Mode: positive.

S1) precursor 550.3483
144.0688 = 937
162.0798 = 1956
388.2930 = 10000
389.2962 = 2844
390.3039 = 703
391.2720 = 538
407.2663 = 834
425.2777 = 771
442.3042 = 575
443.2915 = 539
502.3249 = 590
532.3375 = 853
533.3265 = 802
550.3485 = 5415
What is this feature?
Precursor loses C6H10O5 to 388.2930. Candidate ion formulas, none certain: C27H53NO8P+ 0.57; C29H48N3O7+ 0.17. If right, neutral C27H52NO8P, [M+H]+. Under C27H53NO8P+: fragments: 533.3265 C27H50O8P+, 532.3375 C27H51NO7P+, 502.3249 C26H49NO6P+, 443.2915 C24H44O5P+, 390.3039 C24H40NO3+. Retention time: 274 s.

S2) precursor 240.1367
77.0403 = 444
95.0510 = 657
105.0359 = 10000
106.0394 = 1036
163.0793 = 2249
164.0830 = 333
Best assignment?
Low-mass fragments fit 95.0510 C6H7O+. Candidate ion formulas, none certain: C8H22N3O3S+ 0.27. Retention time: 277 s.

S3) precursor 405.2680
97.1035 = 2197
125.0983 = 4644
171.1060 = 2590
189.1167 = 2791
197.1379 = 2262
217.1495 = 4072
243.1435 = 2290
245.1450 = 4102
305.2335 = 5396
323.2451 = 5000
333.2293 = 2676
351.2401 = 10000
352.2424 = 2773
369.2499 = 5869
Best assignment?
Ion formula probably C24H37O5+. This scan alone may not settle the call. Much of the strong signal is not assigned to this ion. Retention time: 278 s.

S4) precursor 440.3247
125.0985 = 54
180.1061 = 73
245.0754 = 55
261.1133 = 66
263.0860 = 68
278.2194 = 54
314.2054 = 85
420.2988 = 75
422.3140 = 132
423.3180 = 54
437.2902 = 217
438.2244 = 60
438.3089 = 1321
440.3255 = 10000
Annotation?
Unknown. Retention time: 278 s.

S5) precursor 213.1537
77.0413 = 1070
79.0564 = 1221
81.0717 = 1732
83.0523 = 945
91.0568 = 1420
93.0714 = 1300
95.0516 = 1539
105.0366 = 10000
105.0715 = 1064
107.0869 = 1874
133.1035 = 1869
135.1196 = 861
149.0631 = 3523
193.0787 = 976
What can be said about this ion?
Unassigned. Retention time: 281 s.

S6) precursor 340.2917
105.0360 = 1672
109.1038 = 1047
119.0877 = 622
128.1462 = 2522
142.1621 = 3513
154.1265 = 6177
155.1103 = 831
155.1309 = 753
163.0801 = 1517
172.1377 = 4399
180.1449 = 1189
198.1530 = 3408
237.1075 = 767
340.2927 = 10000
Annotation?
Unassigned. Retention time: 283 s.

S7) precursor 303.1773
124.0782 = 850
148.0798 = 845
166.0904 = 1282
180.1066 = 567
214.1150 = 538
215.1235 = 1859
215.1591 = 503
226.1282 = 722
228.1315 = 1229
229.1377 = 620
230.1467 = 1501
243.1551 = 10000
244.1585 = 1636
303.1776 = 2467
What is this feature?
Precursor loses C2H4O2 to 243.1551. Candidate ion formulas, none certain: C14H27N2O3S+ 0.14. Retention time: 286 s.

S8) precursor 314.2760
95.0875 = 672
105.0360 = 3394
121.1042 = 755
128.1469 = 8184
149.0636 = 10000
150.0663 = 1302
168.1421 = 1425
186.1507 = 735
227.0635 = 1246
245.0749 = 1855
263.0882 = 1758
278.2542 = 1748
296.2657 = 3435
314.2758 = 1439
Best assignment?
Precursor loses H2O to 296.2657, 2 H2O to 278.2542. Low-mass fragments fit 95.0875 C7H11+. Retention time: 286 s.

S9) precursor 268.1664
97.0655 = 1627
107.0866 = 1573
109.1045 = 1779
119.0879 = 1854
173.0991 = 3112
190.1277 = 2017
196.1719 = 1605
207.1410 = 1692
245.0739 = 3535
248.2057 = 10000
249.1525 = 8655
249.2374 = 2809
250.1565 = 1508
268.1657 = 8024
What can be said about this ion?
Low-mass fragments fit 107.0866 C8H11+. Retention time: 286 s.

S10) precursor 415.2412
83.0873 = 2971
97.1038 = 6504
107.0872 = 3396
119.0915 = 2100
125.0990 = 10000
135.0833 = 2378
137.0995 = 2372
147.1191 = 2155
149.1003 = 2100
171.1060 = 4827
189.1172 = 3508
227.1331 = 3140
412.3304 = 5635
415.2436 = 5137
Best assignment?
Low-mass fragments fit 107.0872 C8H11+, 83.0873 C6H11+. Retention time: 288 s.

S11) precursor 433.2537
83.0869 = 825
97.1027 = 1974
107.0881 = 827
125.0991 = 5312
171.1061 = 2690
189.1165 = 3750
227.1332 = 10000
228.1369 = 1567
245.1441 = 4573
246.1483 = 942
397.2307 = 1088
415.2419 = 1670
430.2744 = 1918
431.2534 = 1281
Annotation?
Precursor loses H2O to 415.2419, 2 H2O to 397.2307. Low-mass fragments fit 97.1027 C7H13+, 83.0869 C6H11+. Retention time: 291 s.

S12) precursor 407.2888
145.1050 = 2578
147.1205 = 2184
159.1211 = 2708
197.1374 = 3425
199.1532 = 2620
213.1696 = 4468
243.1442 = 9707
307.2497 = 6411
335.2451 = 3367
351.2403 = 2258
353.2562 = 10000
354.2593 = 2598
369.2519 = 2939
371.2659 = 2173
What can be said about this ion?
Precursor loses 2 H2O to 371.2659, 3 H2O to 353.2562. Retention time: 292 s.

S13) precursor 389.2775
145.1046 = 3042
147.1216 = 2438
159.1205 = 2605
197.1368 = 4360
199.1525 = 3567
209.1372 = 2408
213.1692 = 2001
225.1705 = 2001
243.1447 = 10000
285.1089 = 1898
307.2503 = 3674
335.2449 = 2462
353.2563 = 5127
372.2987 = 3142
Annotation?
Precursor loses 2 H2O to 353.2563, 3 H2O to 335.2449. Retention time: 293 s.

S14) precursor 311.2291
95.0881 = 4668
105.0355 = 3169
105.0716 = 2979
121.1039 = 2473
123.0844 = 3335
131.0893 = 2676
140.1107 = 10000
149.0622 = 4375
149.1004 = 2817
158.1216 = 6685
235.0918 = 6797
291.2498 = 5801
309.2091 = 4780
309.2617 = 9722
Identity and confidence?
Not annotated. Retention time: 296 s.

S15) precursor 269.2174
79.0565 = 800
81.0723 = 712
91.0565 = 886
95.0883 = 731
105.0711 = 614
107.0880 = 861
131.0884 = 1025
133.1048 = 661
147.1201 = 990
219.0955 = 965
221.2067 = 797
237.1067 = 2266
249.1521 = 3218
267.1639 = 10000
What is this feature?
No confident match or formula. Retention time: 309 s.

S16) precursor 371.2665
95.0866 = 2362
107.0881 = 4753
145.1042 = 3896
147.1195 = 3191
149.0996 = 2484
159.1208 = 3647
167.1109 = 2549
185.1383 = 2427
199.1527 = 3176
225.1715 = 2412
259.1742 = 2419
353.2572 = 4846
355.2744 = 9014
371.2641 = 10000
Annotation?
Precursor loses H2O to 353.2572. Low-mass fragments fit 95.0866 C7H11+. Retention time: 309 s.

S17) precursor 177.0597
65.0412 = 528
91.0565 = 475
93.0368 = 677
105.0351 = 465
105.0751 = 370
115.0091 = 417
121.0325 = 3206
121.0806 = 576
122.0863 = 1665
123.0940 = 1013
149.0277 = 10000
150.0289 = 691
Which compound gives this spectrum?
Precursor loses C2H4 to 149.0277. Candidate ion formulas, none certain: C7H13O3S+ 0.29. Retention time: 313 s.

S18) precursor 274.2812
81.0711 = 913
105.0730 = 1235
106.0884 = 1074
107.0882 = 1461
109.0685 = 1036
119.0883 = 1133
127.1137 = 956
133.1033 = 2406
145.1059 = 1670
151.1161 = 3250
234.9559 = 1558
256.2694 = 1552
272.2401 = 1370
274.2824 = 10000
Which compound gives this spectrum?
Precursor loses H2O to 256.2694. Retention time: 316 s.

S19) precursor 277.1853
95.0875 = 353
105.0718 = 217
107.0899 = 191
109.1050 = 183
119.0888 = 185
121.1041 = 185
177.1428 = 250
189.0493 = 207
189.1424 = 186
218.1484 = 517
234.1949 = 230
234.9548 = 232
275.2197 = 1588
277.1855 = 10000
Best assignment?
No confident match or formula. Retention time: 318 s.

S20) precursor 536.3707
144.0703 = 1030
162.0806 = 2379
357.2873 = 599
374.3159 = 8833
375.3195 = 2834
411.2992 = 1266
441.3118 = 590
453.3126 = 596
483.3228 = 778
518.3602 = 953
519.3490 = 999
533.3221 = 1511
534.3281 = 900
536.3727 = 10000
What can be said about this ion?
Precursor loses H2O to 518.3602, C6H10O5 to 374.3159. Candidate ion formulas, none certain: C27H55NO7P+ 0.77; C29H50N3O6+ 0.13. If right, neutral C27H54NO7P, [M+H]+. Under C27H55NO7P+: assigned ions: 519.3490 C27H52O7P+, 518.3602 C27H53NO6P+, 483.3228 C27H48O5P+, 453.3126 C26H46O4P+, 441.3118 C25H46O4P+. Retention time: 319 s.

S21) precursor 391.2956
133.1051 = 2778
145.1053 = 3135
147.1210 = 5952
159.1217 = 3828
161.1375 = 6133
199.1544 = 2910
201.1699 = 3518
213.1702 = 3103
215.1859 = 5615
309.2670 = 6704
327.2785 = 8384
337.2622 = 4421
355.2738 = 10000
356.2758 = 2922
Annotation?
Precursor loses 2 H2O to 355.2738, 3 H2O to 337.2622, CH2O2 + H2O to 327.2785. Retention time: 324 s.

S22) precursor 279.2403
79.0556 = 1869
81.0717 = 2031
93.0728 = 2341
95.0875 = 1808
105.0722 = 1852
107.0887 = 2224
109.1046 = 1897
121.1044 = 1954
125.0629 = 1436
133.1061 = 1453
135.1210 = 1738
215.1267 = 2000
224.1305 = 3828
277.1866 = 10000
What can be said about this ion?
Low-mass fragments fit 79.0556 C6H7+. Retention time: 327 s.

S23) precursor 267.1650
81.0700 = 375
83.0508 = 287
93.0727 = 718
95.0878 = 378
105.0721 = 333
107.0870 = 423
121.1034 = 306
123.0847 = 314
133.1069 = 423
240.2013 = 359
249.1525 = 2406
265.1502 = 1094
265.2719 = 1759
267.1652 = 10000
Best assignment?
Precursor loses H2O to 249.1525. Low-mass fragments fit 107.0870 C8H11+. Retention time: 331 s.

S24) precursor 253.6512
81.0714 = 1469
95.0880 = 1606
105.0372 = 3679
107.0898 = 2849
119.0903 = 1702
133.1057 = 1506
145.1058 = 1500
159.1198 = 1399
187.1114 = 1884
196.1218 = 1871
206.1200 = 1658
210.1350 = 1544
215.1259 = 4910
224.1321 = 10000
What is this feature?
Unknown. Retention time: 333 s.

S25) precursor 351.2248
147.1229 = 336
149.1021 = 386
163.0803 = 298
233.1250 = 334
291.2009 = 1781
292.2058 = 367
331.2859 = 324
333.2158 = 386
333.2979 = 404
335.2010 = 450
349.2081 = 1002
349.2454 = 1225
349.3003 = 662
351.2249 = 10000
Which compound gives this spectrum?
Precursor loses H2O to 333.2158, C2H4O2 to 291.2009. Retention time: 334 s.

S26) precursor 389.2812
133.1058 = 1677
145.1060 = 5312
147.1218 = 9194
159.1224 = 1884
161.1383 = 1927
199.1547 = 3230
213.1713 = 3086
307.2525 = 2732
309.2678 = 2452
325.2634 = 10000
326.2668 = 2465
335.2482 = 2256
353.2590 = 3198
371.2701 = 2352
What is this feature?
Precursor loses H2O to 371.2701, 2 H2O to 353.2590, 3 H2O to 335.2482, CH2O2 + H2O to 325.2634. Retention time: 341 s.

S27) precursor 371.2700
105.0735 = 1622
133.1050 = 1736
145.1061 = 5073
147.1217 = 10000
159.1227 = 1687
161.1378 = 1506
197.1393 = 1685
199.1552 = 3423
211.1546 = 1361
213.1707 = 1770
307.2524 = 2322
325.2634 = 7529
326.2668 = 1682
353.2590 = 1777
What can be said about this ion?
Precursor loses H2O to 353.2590, CH2O2 to 325.2634, CH2O2 + H2O to 307.2524. Retention time: 341 s.

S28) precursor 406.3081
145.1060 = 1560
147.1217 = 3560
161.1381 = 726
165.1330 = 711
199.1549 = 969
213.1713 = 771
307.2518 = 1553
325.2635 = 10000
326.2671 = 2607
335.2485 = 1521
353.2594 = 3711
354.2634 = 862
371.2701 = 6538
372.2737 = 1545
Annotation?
Precursor loses H2O + NH3 to 371.2701. Candidate ion formulas, none certain: C23H40N3O3+ 0.59; C21H45NO4P+ 0.41. If right, neutral C23H39N3O3, [M+H]+. Under C23H40N3O3+: peaks explained: 371.2701 C23H35N2O2+, 353.2594 C23H33N2O+, 335.2485 C23H31N2+, 325.2635 C22H33N2+. Retention time: 343 s.

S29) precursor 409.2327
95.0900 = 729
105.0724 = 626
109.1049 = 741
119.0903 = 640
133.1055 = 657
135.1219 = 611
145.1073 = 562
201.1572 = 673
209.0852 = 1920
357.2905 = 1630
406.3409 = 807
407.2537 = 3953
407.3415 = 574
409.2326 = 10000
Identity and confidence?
Unknown. Retention time: 351 s.

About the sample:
Source: Homo sapiens
Acquired on: impact
Material: feces
Clinical group: type 1 diabetes
Extract: methanol-water (1:1)
Method: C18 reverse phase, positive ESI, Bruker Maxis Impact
Study: SEED Grants - - Fecal
